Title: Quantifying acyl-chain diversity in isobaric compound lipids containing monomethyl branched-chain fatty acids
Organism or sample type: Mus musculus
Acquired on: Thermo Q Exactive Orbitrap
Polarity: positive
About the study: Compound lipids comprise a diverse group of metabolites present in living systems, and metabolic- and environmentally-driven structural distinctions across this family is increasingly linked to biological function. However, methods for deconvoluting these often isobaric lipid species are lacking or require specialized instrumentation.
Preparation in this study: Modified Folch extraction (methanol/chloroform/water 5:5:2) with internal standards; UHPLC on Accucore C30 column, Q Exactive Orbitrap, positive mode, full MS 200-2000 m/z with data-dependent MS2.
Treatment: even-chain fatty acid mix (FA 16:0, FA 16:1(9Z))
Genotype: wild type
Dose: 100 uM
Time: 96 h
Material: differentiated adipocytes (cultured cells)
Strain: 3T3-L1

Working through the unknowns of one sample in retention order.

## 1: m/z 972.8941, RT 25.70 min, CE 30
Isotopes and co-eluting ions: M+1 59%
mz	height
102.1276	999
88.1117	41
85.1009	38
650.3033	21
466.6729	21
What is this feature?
Ion formula probably C62H118NO6+. Estimated probability 0.83.

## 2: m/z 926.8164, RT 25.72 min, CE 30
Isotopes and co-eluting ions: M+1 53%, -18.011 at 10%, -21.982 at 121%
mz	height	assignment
95.0850	999	C7H11+
81.0697	738	C6H9+
121.1012	651	C9H13+
69.0699	631	C5H9+
109.1011	555	C8H13+
627.5338	449	C41H71O4+
603.5331	445	C39H71O4+
93.0699	424	C7H9+
107.0857	417	C8H11+
83.0854	412	C6H11+
655.5583	409
67.0541	363	C5H7+
123.1167	335	C9H15+
92.0110	287
549.4866	286	C35H65O4+
135.1170	267	C10H15+
97.1012	260	C7H13+
653.5487	241	C43H73O4+
575.4979	240
518.5381	240
561.7651	232
265.2518	215	C18H33O+
287.7661	208
85.1011	207	C6H13+
315.2714	197
565.6690	193
186.9958	188
145.0888	181
Identity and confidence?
Ion formula probably C59H108NO6+.

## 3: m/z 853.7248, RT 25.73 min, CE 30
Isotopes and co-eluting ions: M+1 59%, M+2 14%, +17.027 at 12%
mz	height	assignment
853.7233	999	C53H98NaO6+ (precursor)
60.0808	331
95.0851	309	C7H11+
597.4844	258	C37H66NaO4+
92.0101	256
575.4979	231	C35H68NaO4+
81.0697	202	C6H9+
74.0960	189
67.0543	141	C5H7+
71.0854	138	C5H11+
555.5230	131
109.1007	126	C8H13+
97.1008	124	C7H13+
83.0850	118	C6H11+
116.9063	107
76.9934	102
69.0698	99	C5H9+
314.3157	97
104.0408	89
What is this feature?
The ion is C53H98NaO6+. This scan alone may not settle the call. Estimated probability 0.91.

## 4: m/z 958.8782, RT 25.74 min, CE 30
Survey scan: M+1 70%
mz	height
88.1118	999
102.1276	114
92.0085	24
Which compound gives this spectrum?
Ion formula probably C61H116NO6+. Estimated probability 0.81.

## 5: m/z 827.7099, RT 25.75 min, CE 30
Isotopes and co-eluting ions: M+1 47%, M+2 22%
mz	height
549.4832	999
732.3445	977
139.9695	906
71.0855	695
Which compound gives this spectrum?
The ion is C51H96NaO6+. This scan alone may not settle the call.

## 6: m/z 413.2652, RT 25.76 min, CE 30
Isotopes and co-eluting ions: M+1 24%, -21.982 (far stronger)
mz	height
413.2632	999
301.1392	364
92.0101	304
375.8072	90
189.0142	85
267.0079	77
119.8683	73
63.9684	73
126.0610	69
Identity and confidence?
Ion formula probably C24H38NaO4+.

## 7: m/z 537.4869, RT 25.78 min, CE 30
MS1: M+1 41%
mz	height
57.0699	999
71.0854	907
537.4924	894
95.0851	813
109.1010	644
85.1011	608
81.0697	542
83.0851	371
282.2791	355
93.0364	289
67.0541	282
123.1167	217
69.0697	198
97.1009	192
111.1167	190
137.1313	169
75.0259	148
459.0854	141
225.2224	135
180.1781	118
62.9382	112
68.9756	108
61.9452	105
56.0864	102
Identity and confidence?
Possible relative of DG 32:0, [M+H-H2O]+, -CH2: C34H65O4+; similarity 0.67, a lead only. Ranked ion formulas (unconfirmed): C34H65O4+ (71% of fragment height). Under C34H65O4+: fragment formulas: 137.1313 C10H17+, 123.1167 C9H15+, 111.1167 C8H15+, 109.1010 C8H13+, 97.1009 C7H13+, 95.0851 C7H11+, 85.1011 C6H13+, 83.0851 C6H11+, 81.0697 C6H9+, 71.0854 C5H11+, 69.0697 C5H9+, 67.0541 C5H7+, 57.0699 C4H9+.

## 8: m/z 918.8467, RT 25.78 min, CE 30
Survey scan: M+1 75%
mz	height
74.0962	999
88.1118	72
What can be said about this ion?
Ion formula probably C58H112NO6+. Estimated probability 0.76.

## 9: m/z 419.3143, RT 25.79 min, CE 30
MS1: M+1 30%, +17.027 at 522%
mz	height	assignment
149.0230	999	C8H5O3+
71.0854	933	C5H11+
57.0699	597	C4H9+
85.1011	403	C6H13+
92.0113	97
90.8588	92
110.0000	85
What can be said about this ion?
Ion C26H43O4+, likely [M+H]+ of C26H42O4; structure open. Estimated probability 0.97.
Structure candidates for C26H42O4 [M+H]+, most likely first: Diisononyl phthalate, CC(C)CCCCCCOC(=O)c1ccccc1C(=O)OCCCCCCC(C)C 0.30; Bis(3,5,5-trimethylhexyl) phthalate, CC(CCOC(=O)c1ccccc1C(=O)OCCC(C)CC(C)(C)C)CC(C)(C)C 0.05; bis(2,4-dimethylheptyl) benzene-1,2-dicarboxylate, CCCC(C)CC(C)COC(=O)c1ccccc1C(=O)OCC(C)CC(C)CCC 0.03; other 0.62

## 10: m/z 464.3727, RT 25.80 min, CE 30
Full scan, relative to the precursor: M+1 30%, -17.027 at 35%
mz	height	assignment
74.0962	999	C4H12N+
92.0102	22
What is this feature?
Ion formula probably C28H50NO4+. Estimated probability 0.78.

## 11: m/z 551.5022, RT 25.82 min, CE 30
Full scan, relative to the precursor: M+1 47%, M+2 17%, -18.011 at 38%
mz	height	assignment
57.0700	999	C4H9+
551.5033	933	C35H67O4+ (precursor)
71.0854	898	C5H11+
95.0852	632	C7H11+
85.1010	571	C6H13+
81.0697	486	C6H9+
83.0852	430	C6H11+
109.1011	378	C8H13+
67.0541	278	C5H7+
69.0699	229	C5H9+
97.1011	209	C7H13+
92.0121	203
239.2369	183	C16H31O+
123.1162	153	C9H15+
252.2504	82
55.0542	80	C4H7+
111.1160	79	C8H15+
158.0383	74
137.1324	73	C10H17+
195.7780	66
127.8749	57
What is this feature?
Ion formula probably C35H67O4+.

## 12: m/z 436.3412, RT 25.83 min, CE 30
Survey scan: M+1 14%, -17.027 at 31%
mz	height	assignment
149.0231	999	C8H5O3+
71.0854	132	C5H11+
167.0337	113	C8H7O4+
57.0700	83	C4H9+
92.0129	81
300.9977	47
226.0195	38
What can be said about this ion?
Ion C26H46NO4+, likely [M+NH4]+ of C26H42O4; structure open. Estimated probability 0.92.
Structure candidates for C26H42O4 [M+NH4]+, most likely first: Dinonyl phthalate, CCCCCCCCCOC(=O)c1ccccc1C(=O)OCCCCCCCCC 0.11; Octyl decyl phthalate, CCCCCCCCCCOC(=O)c1ccccc1C(=O)OCCCCCCCC 0.05; 1-O-heptyl 2-O-undecyl benzene-1,2-dicarboxylate, CCCCCCCCCCCOC(=O)c1ccccc1C(=O)OCCCCCCC 0.04; bis(2-ethylheptyl) benzene-1,2-dicarboxylate, CCCCCC(CC)COC(=O)c1ccccc1C(=O)OCC(CC)CCCCC 0.03; other 0.77

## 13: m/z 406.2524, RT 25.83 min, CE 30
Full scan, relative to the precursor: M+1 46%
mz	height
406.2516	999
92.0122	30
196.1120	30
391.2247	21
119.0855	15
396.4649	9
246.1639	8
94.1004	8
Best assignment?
The ion is C30H32N+. This scan alone may not settle the call.

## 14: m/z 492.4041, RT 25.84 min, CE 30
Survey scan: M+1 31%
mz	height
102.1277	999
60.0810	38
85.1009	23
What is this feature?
Ion formula probably C30H54NO4+. Estimated probability 0.81.

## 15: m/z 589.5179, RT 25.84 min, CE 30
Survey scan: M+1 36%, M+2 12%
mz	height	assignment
95.0854	999	C7H11+
69.0698	934	C5H9+
92.0125	929
589.5168	913	C38H69O4+ (precursor)
83.0854	909	C6H11+
81.0696	729	C6H9+
97.1011	684	C7H13+
135.1168	603	C10H15+
67.0540	553	C5H7+
121.1012	488	C9H13+
109.1011	456	C8H13+
55.0543	424	C4H7+
111.1162	356	C8H15+
93.0696	339	C7H9+
149.1319	318	C11H17+
123.1162	285	C9H15+
107.0853	242	C8H11+
92.0059	236
57.0698	205	C4H9+
407.0953	180
272.0466	150
102.9168	143
79.0543	140	C6H7+
Identity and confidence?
Ion C38H69O4+, likely [M+H-H2O]+ of C38H70O5; structure open. Estimated probability 0.86.
